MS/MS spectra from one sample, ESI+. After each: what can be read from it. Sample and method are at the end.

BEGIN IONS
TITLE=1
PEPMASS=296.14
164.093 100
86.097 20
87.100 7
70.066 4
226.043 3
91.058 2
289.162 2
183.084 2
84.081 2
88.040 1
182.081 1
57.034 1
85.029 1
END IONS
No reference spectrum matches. No formula scored well. Small ions: 164.093 C7H10N5+, 86.097 C5H12N+. Commonly read as 86.097 (leucine or isoleucine immonium), though other structures fit. Retention time: 82 s.

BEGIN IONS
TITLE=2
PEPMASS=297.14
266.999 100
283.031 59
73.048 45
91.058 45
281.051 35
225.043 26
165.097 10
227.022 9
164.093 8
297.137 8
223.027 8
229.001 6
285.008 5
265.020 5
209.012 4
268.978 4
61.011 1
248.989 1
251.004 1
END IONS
Reads as siloxane background ion. Retention time: 78 s.

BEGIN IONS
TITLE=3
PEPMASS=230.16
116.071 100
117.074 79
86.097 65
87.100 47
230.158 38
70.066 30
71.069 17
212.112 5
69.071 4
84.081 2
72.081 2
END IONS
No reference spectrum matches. No formula scored well. Retention time: 81 s.

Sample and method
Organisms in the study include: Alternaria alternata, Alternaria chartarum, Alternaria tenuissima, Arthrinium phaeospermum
Instrument: Q Exactive Plus
Preparation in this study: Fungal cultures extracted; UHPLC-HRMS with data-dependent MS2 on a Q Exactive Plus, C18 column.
Method: UHPLC-HRMS ddMS2 C18 Q Exactive Plus
Project: environmental fungi dataset 01
Tags: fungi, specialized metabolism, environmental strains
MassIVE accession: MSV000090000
